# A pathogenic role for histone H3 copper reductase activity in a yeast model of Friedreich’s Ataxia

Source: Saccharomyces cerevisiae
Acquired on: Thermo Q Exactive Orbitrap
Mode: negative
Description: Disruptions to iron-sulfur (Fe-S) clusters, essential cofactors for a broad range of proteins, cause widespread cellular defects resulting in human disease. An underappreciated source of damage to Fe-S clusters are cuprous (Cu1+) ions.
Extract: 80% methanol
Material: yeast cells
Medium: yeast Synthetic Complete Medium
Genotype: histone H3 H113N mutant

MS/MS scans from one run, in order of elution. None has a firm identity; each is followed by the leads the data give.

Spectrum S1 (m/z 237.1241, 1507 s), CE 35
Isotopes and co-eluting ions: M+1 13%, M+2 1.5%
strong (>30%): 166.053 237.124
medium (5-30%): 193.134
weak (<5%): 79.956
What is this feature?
Tentative formulas, best first: C12H17N2O3- (77% of fragment height). Top candidate: [M-H]- of C12H18N2O3.

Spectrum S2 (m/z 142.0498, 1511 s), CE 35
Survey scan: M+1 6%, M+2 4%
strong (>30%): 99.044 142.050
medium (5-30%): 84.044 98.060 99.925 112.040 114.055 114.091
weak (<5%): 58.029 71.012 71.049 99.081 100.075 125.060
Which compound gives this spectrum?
Losses from the precursor: CO to 114.055, CH2O to 112.040, HNCO to 99.044, CO2 to 98.060. By mass alone: 114.055 C5H8NO2-.

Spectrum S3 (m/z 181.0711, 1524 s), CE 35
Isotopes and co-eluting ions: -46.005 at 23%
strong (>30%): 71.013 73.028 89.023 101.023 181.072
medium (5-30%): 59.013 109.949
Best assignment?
Tentative composition C6H13O6-. The call may need more than this one scan.

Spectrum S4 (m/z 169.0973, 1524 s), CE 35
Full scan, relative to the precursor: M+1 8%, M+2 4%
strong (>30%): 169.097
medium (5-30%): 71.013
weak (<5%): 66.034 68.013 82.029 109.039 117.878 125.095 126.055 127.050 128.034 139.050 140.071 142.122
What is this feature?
Tentative composition C8H13N2O2-. The call may need more than this one scan.

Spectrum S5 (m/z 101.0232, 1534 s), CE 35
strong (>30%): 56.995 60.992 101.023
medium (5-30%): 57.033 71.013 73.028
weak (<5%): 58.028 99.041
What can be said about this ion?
No annotation. The spectrum may be mixed.

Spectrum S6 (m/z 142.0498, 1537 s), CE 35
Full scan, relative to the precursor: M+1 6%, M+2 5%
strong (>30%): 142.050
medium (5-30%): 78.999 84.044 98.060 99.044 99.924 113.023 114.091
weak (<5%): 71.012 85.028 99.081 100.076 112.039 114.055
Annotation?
Losses from the precursor: CO to 114.055, CH2O to 112.039, HNCO to 99.044, CO2 to 98.060.

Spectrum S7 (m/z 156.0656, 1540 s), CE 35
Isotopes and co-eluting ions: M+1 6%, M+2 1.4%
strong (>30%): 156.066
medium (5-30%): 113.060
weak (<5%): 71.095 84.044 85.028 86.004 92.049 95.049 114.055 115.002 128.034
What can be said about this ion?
Losses from the precursor: C2H4 to 128.034, C2H2O to 114.055, HNCO to 113.060, CH2O2 + H2O to 92.049.

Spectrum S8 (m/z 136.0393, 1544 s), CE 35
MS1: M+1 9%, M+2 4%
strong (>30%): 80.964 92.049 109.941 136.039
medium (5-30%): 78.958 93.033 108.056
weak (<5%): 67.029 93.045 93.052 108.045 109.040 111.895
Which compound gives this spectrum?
Losses from the precursor: HNCO to 93.033, CO2 to 92.049.

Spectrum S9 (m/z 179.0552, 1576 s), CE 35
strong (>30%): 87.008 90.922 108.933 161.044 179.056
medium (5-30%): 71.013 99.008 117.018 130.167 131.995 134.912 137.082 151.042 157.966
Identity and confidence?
Tentative composition C6H11O6-. The call may need more than this one scan. Some main peaks are unassigned, so the spectrum may be mixed. The spectrum may be mixed.

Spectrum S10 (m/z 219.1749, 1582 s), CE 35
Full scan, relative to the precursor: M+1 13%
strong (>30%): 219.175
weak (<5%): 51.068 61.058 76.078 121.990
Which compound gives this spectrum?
Tentative composition C15H23O-.

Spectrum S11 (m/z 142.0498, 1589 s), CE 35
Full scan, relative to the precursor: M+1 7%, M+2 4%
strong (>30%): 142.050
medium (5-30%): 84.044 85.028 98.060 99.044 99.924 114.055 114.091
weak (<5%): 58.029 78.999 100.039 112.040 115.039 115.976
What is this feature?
Losses from the precursor: HCN to 115.039, CO to 114.055, HNCO to 99.044, CO2 to 98.060. By mass alone: 112.040 C5H6NO2-.

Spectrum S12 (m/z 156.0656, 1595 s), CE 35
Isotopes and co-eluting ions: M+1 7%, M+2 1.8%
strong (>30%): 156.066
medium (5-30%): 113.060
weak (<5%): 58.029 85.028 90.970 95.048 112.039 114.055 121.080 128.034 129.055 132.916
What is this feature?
Losses from the precursor: HCN to 129.055, C2H4 to 128.034, C2H2O to 114.055, HNCO to 113.060. By mass alone: 58.029 C2H4NO-.

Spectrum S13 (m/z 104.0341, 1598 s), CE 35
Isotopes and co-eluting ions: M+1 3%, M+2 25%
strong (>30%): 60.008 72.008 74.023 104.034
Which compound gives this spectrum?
Losses from the precursor: CH2O to 74.023, CH4O to 72.008.

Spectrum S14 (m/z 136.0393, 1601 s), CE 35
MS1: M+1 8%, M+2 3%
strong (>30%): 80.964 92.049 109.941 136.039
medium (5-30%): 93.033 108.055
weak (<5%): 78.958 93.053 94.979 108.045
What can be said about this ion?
Losses from the precursor: HNCO to 93.033, CO2 to 92.049.

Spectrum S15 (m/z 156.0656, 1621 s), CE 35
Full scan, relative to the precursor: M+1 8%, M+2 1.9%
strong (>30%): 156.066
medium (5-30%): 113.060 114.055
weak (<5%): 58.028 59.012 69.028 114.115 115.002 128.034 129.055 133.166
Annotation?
Losses from the precursor: HCN to 129.055, C2H4 to 128.034, C2H2O to 114.055, HNCO to 113.060.
